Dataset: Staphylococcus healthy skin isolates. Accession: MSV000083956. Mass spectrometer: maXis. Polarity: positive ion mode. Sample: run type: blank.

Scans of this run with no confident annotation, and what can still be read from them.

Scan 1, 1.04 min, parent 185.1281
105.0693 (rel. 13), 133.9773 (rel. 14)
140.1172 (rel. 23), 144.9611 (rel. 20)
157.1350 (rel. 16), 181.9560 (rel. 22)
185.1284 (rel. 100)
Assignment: Best ion formula, uncertain: C9H17N2O2+. This scan alone may not settle the call.

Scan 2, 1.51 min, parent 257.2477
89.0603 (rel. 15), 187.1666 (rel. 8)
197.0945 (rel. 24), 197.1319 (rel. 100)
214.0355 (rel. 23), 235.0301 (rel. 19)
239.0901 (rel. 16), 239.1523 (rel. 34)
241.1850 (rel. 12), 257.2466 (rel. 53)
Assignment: Best ion formula, uncertain: C16H33O2+. This scan alone may not settle the call. Some main peaks are unassigned, so the spectrum may be mixed.

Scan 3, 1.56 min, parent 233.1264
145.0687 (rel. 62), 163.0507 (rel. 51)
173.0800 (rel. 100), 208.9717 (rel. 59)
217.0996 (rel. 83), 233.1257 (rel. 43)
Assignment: Best ion formula, uncertain: C11H18N2NaO2+. Another ion of the same compound would help confirm this.

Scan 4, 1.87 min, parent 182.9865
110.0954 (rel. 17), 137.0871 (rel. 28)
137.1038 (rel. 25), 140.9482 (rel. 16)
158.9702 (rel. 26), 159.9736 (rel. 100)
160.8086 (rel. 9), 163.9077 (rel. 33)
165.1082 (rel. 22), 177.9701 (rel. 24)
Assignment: Likely inorganic or metal-containing ion. This scan alone may not settle the call.

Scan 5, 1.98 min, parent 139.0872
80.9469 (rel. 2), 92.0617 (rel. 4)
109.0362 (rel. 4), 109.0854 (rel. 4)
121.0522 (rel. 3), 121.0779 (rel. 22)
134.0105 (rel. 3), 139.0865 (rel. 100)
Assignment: Ion formula C7H11N2O+; adduct and structure open. This scan alone may not settle the call.

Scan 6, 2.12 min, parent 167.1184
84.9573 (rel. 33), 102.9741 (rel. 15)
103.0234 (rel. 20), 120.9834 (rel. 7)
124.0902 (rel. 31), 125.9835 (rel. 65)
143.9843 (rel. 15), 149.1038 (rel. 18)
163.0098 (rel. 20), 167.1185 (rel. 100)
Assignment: Best ion formula, uncertain: C9H15N2O+. This scan alone may not settle the call. Some main peaks are unassigned, so the spectrum may be mixed.

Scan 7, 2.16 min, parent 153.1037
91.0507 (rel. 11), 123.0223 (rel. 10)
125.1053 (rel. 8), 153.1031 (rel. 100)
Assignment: Best ion formula, uncertain: C8H13N2O+. This scan alone may not settle the call.

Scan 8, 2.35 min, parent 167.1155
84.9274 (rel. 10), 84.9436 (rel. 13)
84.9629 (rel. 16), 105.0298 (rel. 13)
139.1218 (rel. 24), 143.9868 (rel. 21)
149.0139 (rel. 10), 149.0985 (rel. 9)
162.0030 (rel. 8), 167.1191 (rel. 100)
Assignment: Best ion formula, uncertain: C9H15N2O+. This scan alone may not settle the call.
